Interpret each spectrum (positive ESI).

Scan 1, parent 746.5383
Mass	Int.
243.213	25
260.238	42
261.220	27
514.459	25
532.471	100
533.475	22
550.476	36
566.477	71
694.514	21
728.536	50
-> Likely formula C40H75NO11 ([M+H]+, ion C40H76NO11+). Estimated probability 0.85. RT 729 s.
Assigned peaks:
260.238 C18H30N+
261.220 C18H29O+
532.471 C34H62NO3+
550.476 C38H62O2+•
566.477 C34H64NO5+ (loss of C6H12O6)

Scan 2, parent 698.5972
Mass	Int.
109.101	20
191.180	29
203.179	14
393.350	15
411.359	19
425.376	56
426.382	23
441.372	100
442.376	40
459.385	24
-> Small ions: 109.101 C8H13+. Formula: undetermined. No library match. RT 733 s.

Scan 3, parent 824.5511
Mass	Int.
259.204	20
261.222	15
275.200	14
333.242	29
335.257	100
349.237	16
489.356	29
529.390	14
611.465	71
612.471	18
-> Formula: undetermined. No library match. RT 735 s.

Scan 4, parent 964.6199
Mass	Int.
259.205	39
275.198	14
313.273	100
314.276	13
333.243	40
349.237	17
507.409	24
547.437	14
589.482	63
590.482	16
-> Formula: undetermined. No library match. RT 736 s.

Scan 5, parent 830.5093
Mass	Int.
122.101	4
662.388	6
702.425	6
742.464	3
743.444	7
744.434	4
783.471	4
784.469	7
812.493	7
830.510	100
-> Mass differences fit C2H6O to 784.469. Formula: undetermined. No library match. RT 741 s.

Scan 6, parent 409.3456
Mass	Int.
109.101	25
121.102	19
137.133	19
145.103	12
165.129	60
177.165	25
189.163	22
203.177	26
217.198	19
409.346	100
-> Best ion formula, uncertain: C29H45O+. RT 745 s.

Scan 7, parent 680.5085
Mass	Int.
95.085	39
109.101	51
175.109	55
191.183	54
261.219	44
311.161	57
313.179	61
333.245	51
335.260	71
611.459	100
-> Small ions: 109.101 C8H13+, 95.085 C7H11+. Formula: undetermined. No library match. RT 747 s.

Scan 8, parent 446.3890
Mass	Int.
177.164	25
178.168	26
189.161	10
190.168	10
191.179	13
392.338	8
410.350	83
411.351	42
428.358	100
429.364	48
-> Mass differences fit H2O + NH3 to 411.351. Formula: undetermined. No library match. RT 747 s.

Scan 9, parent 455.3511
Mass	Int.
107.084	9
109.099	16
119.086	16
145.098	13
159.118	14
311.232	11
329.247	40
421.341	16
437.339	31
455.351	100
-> Ion formula C30H47O3+; adduct and structure open. This scan alone may not settle the call. RT 748 s.

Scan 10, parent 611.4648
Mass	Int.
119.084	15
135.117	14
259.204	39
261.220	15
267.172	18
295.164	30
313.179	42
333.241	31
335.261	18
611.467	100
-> Best ion formula, uncertain: C39H63O5+. RT 751 s.

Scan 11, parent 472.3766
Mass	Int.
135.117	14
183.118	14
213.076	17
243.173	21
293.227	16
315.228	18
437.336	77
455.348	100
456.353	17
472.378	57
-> Best ion formula, uncertain: C30H50NO3+. Estimated probability 0.83. RT 751 s.
Assigned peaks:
135.117 C10H15+
243.173 C17H23O+
455.348 C30H47O3+ (loss of NH3)
472.378 C30H50NO3+ precursor

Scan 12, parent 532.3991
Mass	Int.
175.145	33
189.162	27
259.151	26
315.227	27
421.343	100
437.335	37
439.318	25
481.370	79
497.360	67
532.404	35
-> Best ion formula, uncertain: C32H54NO5+. This scan alone may not settle the call. RT 752 s.

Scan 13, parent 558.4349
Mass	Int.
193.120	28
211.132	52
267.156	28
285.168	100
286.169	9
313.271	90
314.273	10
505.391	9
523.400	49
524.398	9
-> Best ion formula, uncertain: C31H60NO7+. RT 754 s.
Assigned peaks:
211.132 C12H19O3+
285.168 C15H25O5+
313.271 C19H37O3+
523.400 C31H55O6+ (loss of H2O + NH3)

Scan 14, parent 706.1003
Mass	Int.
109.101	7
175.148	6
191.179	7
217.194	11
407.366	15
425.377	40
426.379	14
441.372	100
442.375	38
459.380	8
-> Small ions: 109.101 C8H13+. Formula: undetermined. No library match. RT 755 s.

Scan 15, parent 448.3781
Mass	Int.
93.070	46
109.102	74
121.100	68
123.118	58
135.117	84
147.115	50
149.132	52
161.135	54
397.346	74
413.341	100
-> Ion formula C28H50NO3+; adduct and structure open. RT 755 s.

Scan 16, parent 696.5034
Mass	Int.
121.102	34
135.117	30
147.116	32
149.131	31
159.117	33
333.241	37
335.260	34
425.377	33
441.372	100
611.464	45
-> Small ions: 159.117 C12H15+, 147.116 C11H15+. Formula: undetermined. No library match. RT 756 s.

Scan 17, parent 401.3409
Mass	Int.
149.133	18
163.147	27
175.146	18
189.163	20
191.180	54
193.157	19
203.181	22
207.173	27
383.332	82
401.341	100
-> Likely formula C27H44O2 ([M+H]+, ion C27H45O2+). Estimated probability 0.79. RT 757 s.
Possible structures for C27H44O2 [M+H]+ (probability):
CC1(C)C(O)CCC2(C)C1CCC1(C)C2CCC2C1(C)CCC1(C)CCC3OC321 0.10
CC12CCC(=O)C1C1CCC3C4(C)CCC(O)C(C)(C)C4CCC3(C)C1(C)CC2 0.09
none of these 0.81
Assigned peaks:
149.133 C11H17+
163.147 C12H19+
175.146 C13H19+
189.163 C14H21+
191.180 C14H23+
193.157 C13H21O+
207.173 C14H23O+ (loss of C13H22O)
383.332 C27H43O+ (loss of H2O)
401.341 C27H45O2+ precursor

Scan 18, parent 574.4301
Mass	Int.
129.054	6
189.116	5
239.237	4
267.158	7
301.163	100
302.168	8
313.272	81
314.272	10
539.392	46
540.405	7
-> Best ion formula, uncertain: C31H60NO8+. RT 765 s.
Assigned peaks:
129.054 C6H9O3+
239.237 C16H31O+
267.158 C15H23O4+
301.163 C15H25O6+
313.272 C19H37O3+
539.392 C31H55O7+ (loss of H2O + NH3)

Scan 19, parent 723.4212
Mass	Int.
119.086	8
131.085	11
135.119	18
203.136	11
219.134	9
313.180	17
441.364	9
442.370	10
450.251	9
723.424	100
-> Best ion formula, uncertain: C41H59N2O9+. This ion alone may not settle the call. RT 766 s.

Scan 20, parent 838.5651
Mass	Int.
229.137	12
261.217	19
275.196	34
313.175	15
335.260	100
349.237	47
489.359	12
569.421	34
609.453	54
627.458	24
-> Formula: undetermined. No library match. RT 771 s.

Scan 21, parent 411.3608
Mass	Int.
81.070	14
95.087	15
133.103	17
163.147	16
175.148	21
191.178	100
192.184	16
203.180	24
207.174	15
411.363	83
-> Best ion formula, uncertain: C29H47O+. May be an in-source fragment. Estimated probability 0.56. RT 773 s.
Assigned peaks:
81.070 C6H9+
163.147 C12H19+
175.148 C13H19+
191.178 C14H23+
203.180 C15H23+
207.174 C14H23O+
411.363 C29H47O+ precursor

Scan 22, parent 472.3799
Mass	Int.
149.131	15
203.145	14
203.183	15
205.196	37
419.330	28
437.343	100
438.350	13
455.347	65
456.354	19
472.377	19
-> Ion formula C30H50NO3+; adduct and structure open. This scan alone may not settle the call. RT 774 s.

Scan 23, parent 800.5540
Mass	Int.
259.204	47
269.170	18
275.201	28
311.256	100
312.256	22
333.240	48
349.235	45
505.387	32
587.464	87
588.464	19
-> Formula: undetermined. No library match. RT 774 s.

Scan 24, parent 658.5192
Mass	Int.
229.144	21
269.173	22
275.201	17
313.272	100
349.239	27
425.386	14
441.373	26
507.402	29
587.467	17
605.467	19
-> Formula: undetermined. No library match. RT 776 s.

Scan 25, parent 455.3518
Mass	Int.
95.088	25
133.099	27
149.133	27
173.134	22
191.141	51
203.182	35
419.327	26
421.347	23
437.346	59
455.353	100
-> Ion formula C30H47O3+; adduct and structure open. RT 777 s.

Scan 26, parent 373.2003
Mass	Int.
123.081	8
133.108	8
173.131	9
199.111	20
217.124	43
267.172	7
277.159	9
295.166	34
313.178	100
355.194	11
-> Likely formula C22H28O5 ([M+H]+, ion C22H29O5+). Estimated probability 0.80. RT 778 s.
Assigned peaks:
173.131 C13H17+
199.111 C14H15O+ (loss of C8H14O4)
267.172 C19H23O+ (loss of C3H6O4)
277.159 C20H21O+ (loss of C2H8O4)
295.166 C20H23O2+ (loss of C2H6O3)
313.178 C20H25O3+ (loss of C2H4O2)

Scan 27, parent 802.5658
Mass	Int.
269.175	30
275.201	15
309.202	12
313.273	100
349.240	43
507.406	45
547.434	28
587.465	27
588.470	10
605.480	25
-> Best ion formula, uncertain: C43H80NO12+. Estimated probability 0.56. RT 779 s.
Assigned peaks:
269.175 C15H25O4+
275.201 C18H27O2+
313.273 C19H37O3+
349.240 C24H31NO+•
547.434 C34H59O5+
605.480 C40H63NO3+•

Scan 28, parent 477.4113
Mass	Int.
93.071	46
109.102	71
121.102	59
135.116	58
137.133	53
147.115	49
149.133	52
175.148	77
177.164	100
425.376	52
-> Likely formula C30H50O3 ([M+NH4]+, ion C30H54NO3+). The selected precursor is its M+1 isotope peak. Estimated probability 0.77. RT 780 s.

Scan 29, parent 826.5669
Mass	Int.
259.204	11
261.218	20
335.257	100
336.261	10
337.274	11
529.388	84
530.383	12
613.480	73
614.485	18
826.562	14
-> Formula: undetermined. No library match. RT 780 s.

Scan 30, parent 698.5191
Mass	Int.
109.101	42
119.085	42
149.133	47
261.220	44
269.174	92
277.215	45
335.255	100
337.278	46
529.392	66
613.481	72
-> Small ions: 149.133 C11H17+, 119.085 C9H11+, 109.101 C8H13+. Formula: undetermined. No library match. RT 783 s.

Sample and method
Source given for the study: eudicotyledons
Instrument: Maxis II q-TOF
Preparation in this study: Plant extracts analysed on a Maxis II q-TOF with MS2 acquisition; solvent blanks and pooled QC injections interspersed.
Data set: Various plant parts
Keywords: Euphorbia, LC-MS
